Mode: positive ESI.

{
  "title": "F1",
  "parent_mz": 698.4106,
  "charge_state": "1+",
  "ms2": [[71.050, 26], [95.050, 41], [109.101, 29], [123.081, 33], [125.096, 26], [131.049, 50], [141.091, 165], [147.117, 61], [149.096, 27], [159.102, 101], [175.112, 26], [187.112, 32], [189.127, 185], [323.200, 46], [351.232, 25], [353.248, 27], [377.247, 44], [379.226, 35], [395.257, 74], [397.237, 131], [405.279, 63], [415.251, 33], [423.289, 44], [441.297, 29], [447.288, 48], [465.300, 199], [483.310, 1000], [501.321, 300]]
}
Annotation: Ion C36H60NO12+, likely [M+NH4]+ of C36H56O12; structure open. Some main peaks are unassigned, so the spectrum may be mixed. Elutes at 332 s.

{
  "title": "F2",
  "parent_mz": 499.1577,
  "ms2": [[95.049, 77, "C6H7O+"], [97.065, 67, "C6H9O+"], [111.081, 122, "C7H11O+"], [113.060, 31, "C6H9O2+"], [123.081, 36, "C8H11O+"], [135.081, 27, "C9H11O+"], [139.075, 64, "C8H11O2+"], [149.096, 23, "C10H13O+"], [151.111, 26, "C10H15O+"], [161.096, 54, "C11H13O+"], [163.039, 35, "C9H7O3+"], [165.091, 44, "C10H13O2+"], [177.055, 23, "C10H9O3+"], [187.112, 26, "C13H15O+"], [189.127, 63, "C13H17O+"], [191.070, 45, "C11H11O3+"], [265.194, 25], [315.196, 29, "C20H27O3+"], [325.215, 33], [327.195, 23], [341.210, 36], [369.206, 63], [387.216, 91], [421.275, 29], [463.284, 85], [481.148, 55, "C24H26NaO9+ (H2O lost)"], [481.294, 289], [499.157, 1000, "C24H28NaO10+ (precursor)"]]
}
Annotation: Tentative composition C24H28NaO10+. Confidence 0.65. Elutes at 338 s.

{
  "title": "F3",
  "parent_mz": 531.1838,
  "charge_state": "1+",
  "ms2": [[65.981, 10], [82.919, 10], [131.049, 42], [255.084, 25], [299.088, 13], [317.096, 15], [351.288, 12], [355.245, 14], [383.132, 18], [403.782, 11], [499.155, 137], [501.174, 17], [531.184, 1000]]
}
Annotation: Tentative composition C25H32NaO11+. This scan alone may not settle the call. Elutes at 327 s.

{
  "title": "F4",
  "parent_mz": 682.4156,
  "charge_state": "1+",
  "ms2": [[95.086, 107, "C7H11+"], [97.065, 99, "C6H9O+"], [97.102, 122, "C7H13+"], [107.086, 144, "C8H11+"], [109.101, 240, "C8H13+"], [125.096, 529, "C8H13O+"], [147.117, 228, "C11H15+"], [149.132, 121, "C11H17+"], [151.112, 98, "C10H15O+"], [187.112, 128, "C13H15O+"], [189.127, 488, "C13H17O+"], [265.196, 90, "C20H25+"], [283.204, 155], [307.205, 91, "C22H27O+"], [311.235, 98], [323.200, 91, "C22H27O2+"], [325.217, 256, "C22H29O2+"], [339.232, 256, "C23H31O2+"], [341.211, 103, "C22H29O3+"], [343.225, 139], [353.247, 382, "C24H33O2+"], [371.259, 211, "C24H35O3+"], [381.242, 397], [399.253, 640, "C25H35O4+"], [407.295, 187], [449.305, 408], [467.315, 1000], [485.326, 109, "C30H45O5+"]]
}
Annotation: Ion C36H60NO11+, likely [M+NH4]+ of C36H56O11; structure open. Likely class: Steroids and steroid derivatives. Confidence 1.00. Elutes at 341 s.

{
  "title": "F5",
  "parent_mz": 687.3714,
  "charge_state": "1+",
  "ms2": [[131.049, 338], [147.044, 117, "C9H7O2+"], [290.120, 38], [297.747, 36], [351.143, 67], [375.029, 39], [502.256, 43], [687.371, 1000, "C36H56NaO11+ (precursor)"]]
}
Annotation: Tentative composition C36H56NaO11+. Confidence 0.75. Elutes at 345 s.

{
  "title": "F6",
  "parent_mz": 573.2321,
  "ms2": [[83.049, 8], [103.054, 10, "C8H7+"], [111.044, 11, "C6H7O2+"], [131.049, 129], [132.053, 16], [147.044, 24, "C9H7O2+"], [148.048, 6], [240.038, 5], [277.107, 14, "C15H17O5+"], [281.136, 9, "C13H22NaO5+"], [333.093, 7], [409.184, 10, "C19H30NaO8+"], [499.158, 211, "C24H28NaO10+ (C4H10O lost)"], [541.168, 28], [555.215, 13], [573.231, 1000, "C28H38NaO11+ (precursor)"]]
}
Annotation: Tentative composition C28H38NaO11+. Confidence 0.57. Elutes at 357 s.

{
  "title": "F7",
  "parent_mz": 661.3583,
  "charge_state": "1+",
  "ms2": [[95.086, 135, "C7H11+"], [97.029, 171, "C5H5O2+"], [107.086, 89, "C8H11+"], [111.081, 227, "C7H11O+"], [113.096, 1000, "C7H13O+"], [123.081, 171, "C8H11O+"], [131.049, 319], [139.075, 95, "C8H11O2+"], [141.091, 72, "C8H13O2+"], [147.044, 150, "C9H7O2+"], [147.117, 80, "C11H15+"], [149.097, 101, "C10H13O+"], [161.044, 69], [167.107, 186, "C10H15O2+"], [189.128, 172, "C13H17O+"], [283.168, 66, "C19H23O2+"], [353.158, 81], [368.149, 74], [369.154, 93, "C18H25O8+"], [369.206, 81, "C23H29O4+"], [420.839, 88], [423.292, 73, "C28H39O3+"], [447.291, 85, "C30H39O3+"], [463.285, 69, "C30H39O4+"], [465.297, 256], [481.297, 70, "C30H41O5+"], [483.309, 204, "C30H43O5+"], [643.351, 74, "C36H51O10+ (H2O lost)"]]
}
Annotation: Tentative composition C36H53O11+. Likely class: Steroids and steroid derivatives. Confidence 0.84. Elutes at 335 s.
Candidates, with the chance of each: CC(=O)OC(C)(C)CCC(=O)C(C)(O)C1C(O)CC2(C)C3CC=C4C(CC(OC(=O)CCC(=O)O)C(=O)C4(C)C)C3(C)C(=O)CC12C as [M+H]+, p=0.30; Bryoamaride, CC(C)(O)CCC(=O)C(C)(O)C1C(O)CC2(C)C3CC=C4C(C=C(OC5OC(CO)C(O)C(O)C5O)C(=O)C4(C)C)C3(C)C(=O)CC12C as [M+H-H2O]+, p=0.11; something else, p=0.59

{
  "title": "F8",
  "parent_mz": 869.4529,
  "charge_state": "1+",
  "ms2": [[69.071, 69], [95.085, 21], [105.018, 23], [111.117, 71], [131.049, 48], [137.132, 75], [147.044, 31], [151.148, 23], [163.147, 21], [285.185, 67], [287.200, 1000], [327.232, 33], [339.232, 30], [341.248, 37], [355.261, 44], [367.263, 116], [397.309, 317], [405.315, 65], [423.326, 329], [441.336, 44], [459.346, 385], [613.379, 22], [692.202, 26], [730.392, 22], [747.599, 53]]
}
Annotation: Fragments with one fitting formula: 137.132 C10H17+, 111.117 C8H15+, 69.071 C5H9+. Elutes at 367 s.

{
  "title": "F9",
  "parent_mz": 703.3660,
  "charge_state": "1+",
  "ms2": [[111.045, 34, "C6H7O2+"], [124.044, 25], [131.049, 360], [132.053, 38], [147.044, 240, "C9H7O2+"], [166.145, 28], [251.916, 30], [266.140, 28], [277.108, 55, "C15H17O5+"], [390.180, 29], [542.930, 32], [703.365, 1000, "C36H56NaO12+ (precursor)"]]
}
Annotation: Tentative composition C36H56NaO12+. Confidence 0.52. Elutes at 332 s.

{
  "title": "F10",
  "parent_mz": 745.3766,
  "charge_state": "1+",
  "ms2": [[52.926, 26], [122.860, 27], [131.049, 140], [147.044, 37], [153.967, 30], [215.081, 35], [269.229, 39], [314.060, 31], [341.719, 30], [685.355, 1000, "C36H54NaO11+ (C2H4O2 lost)"], [745.378, 418, "C38H58NaO13+ (precursor)"]]
}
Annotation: Tentative composition C38H58NaO13+. Confidence 0.83. Elutes at 372 s.
Candidates for C38H58O13 [M+Na]+, with the chance of each: Arvenin II, CC(=O)OC(C)(C)CCC(=O)C(C)(O)C1C(O)CC2(C)C3CC=C4C(CC(OC5OC(CO)C(O)C(O)C5O)C(=O)C4(C)C)C3(C)C(=O)CC12C, p=0.18; something else, p=0.82

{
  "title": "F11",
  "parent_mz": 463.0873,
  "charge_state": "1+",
  "ms2": [[287.055, 1000, "C15H11O6+"], [301.071, 118, "C16H13O6+"], [463.087, 310, "C21H19O12+ (precursor)"]]
}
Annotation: Tentatively Luteolin 7-glucuronide, O=C(O)C1OC(Oc2cc(O)c3c(=O)cc(-c4ccc(O)c(O)c4)oc3c2)C(O)C(O)C1O or a related isomer (C21H18O12, [M+H]+). Likely class: Flavonoids. Confidence 0.65. Elutes at 359 s.
Candidates, with the chance of each: Scutellarein-7-glucuronide, O=C(O)C1OC(Oc2cc3oc(-c4ccc(O)cc4)cc(=O)c3c(O)c2O)C(O)C(O)C1O as [M+H]+, p=0.16; Luteolin 7-glucuronide, O=C(O)C1OC(Oc2cc(O)c3c(=O)cc(-c4ccc(O)c(O)c4)oc3c2)C(O)C(O)C1O as [M+H]+, p=0.12; O=C(O)C1OC(Oc2cc3c(O)cc(O)cc3[o+]c2-c2ccc(O)c(O)c2)C(O)C(O)C1O as [M]+, p=0.06; Luteolin 3'-o-glucuronide, O=C(O)C1OC(Oc2cc(-c3cc(=O)c4c(O)cc(O)cc4o3)ccc2O)C(O)C(O)C1O as [M+H]+, p=0.06; O=C(O)C1OC(Oc2cc(O)c3cc(O)c(-c4ccc(O)c(O)c4)[o+]c3c2)C(O)C(O)C1O as [M]+, p=0.05; something else, p=0.55

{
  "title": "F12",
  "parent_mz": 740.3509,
  "ms2": [[131.049, 40], [161.096, 23], [189.129, 21], [326.217, 22], [421.269, 31], [423.282, 22], [433.205, 28], [447.281, 29], [448.194, 37], [463.283, 61], [464.288, 92, "C22H42NO9+"], [465.290, 160, "C29H39NO4+•"], [481.294, 204, "C30H41O5+"], [482.298, 259, "C22H44NO10+"], [483.301, 445, "C29H41NO5+•"], [499.306, 35], [500.308, 71, "C22H46NO11+"], [501.312, 172, "C29H43NO6+•"], [514.232, 79, "C24H36NO11+"], [599.304, 91, "C30H47O12+"], [599.809, 23], [680.331, 1000, "C34H50NO13+ (C2H4O2 lost)"], [680.833, 386], [717.314, 38]]
}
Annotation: Composition C36H54NO15+; not identified further. This scan alone may not settle the call. Confidence 0.93. Elutes at 366 s.

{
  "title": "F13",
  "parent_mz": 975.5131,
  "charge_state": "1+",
  "ms2": [[125.062, 39], [131.049, 169], [147.044, 45, "C9H7O2+"], [155.107, 39], [260.710, 40], [279.853, 36], [499.158, 346, "C33H23O5+"], [499.251, 1000, "C32H35O5+"]]
}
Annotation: Tentative composition C48H79O20+. This scan alone may not settle the call. Confidence 0.84. Elutes at 359 s.

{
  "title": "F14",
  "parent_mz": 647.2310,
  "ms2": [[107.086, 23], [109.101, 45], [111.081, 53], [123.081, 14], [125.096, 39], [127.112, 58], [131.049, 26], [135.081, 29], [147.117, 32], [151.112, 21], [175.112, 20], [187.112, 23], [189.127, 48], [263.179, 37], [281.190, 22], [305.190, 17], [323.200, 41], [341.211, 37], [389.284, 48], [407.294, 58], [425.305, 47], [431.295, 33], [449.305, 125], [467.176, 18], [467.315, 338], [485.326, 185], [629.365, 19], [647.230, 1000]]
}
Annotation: Fragments with one fitting formula: 147.117 C11H15+, 125.096 C8H13O+, 111.081 C7H11O+, 109.101 C8H13+, 107.086 C8H11+. Elutes at 330 s.

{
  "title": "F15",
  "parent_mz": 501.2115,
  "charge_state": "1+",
  "ms2": [[83.050, 562, "C5H7O+"], [95.050, 142, "C6H7O+"], [95.086, 51, "C7H11+"], [97.065, 105, "C6H9O+"], [99.044, 211, "C5H7O2+"], [111.044, 669, "C6H7O2+"], [111.081, 52, "C7H11O+"], [113.096, 108, "C7H13O+"], [123.081, 55, "C8H11O+"], [131.049, 1000], [137.096, 272, "C9H13O+"], [145.101, 54, "C11H13+"], [147.080, 104, "C10H11O+"], [149.096, 68, "C10H13O+"], [151.075, 63, "C9H11O2+"], [161.096, 476, "C11H13O+"], [165.091, 568, "C10H13O2+"], [169.086, 88, "C9H13O3+"], [171.080, 102, "C12H11O+"], [179.107, 62, "C11H15O2+"], [189.091, 135, "C12H13O2+"], [191.107, 73, "C12H15O2+"], [207.102, 155, "C12H15O3+"], [229.123, 54, "C15H17O2+"], [259.097, 150, "C15H15O4+"], [337.104, 56], [465.292, 70], [483.305, 184]]
}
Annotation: Tentative composition C27H33O9+. Confidence 0.60. Elutes at 365 s.

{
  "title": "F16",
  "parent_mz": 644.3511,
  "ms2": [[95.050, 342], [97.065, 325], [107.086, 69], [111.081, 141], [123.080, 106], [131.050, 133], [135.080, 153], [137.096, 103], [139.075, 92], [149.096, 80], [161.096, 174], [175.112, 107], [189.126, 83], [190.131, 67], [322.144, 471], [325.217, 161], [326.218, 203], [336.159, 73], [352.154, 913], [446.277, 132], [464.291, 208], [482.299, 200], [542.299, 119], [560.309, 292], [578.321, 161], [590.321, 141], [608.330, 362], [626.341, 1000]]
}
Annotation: Composition C36H51O10+; not identified further. What was isolated is the M+1 isotope of that ion. Elutes at 349 s.

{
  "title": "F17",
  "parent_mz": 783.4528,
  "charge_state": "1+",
  "ms2": [[85.029, 72, "C4H5O2+"], [108.009, 66], [131.049, 197], [147.044, 112, "C9H7O2+"], [269.190, 1000, "C19H25O+"], [287.200, 110, "C19H27O2+"], [323.682, 76], [379.299, 221, "C27H39O+"], [405.314, 149, "C29H41O+"], [449.253, 107, "C25H37O7+"], [747.463, 82]]
}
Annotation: Tentative composition C41H67O14+. Confidence 0.73. Elutes at 374 s.

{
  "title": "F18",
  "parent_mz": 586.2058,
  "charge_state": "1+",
  "ms2": [[83.050, 71, "C5H7O+"], [111.044, 48, "C6H7O2+"], [131.049, 148], [132.053, 42], [147.044, 325, "C9H7O2+"], [148.047, 120], [275.091, 20], [276.123, 36], [277.128, 25], [278.129, 24], [294.112, 1000, "C18H16NO3+"]]
}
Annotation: Tentative composition C33H32NO9+. Confidence 0.63. Elutes at 334 s.

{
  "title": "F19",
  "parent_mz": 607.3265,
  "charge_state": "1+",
  "ms2": [[67.055, 203, "C5H7+"], [83.050, 153, "C5H7O+"], [95.050, 596, "C6H7O+"], [97.029, 139, "C5H5O2+"], [97.065, 254, "C6H9O+"], [107.086, 213, "C8H11+"], [123.081, 176, "C8H11O+"], [131.049, 1000], [132.053, 213], [133.101, 210, "C10H13+"], [135.081, 141, "C9H11O+"], [147.044, 558, "C9H7O2+"], [159.117, 169, "C12H15+"], [161.096, 954, "C11H13O+"], [163.112, 174, "C11H15O+"], [175.111, 232, "C12H15O+"], [213.165, 197, "C16H21+"], [229.086, 241, "C14H13O3+"], [241.157, 153], [259.096, 678, "C15H15O4+"], [277.108, 179, "C15H17O5+"], [285.076, 344, "C16H13O5+"], [295.117, 642, "C15H19O6+"], [445.274, 318, "C30H37O3+"], [481.291, 180], [577.318, 542, "C35H45O7+ (CH2O lost)"], [589.316, 155, "C36H45O7+ (H2O lost)"], [607.330, 570, "C36H47O8+ (precursor)"]]
}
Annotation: Tentative composition C36H47O8+. Confidence 0.58. Elutes at 349 s.

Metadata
Sample origin: Veronicastrum virginicum
Instrument: Orbitrap Fusion
Run details: material: flower; setting: botanical garden, adult live plants
Project: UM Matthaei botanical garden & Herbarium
Keywords: Plant peptides
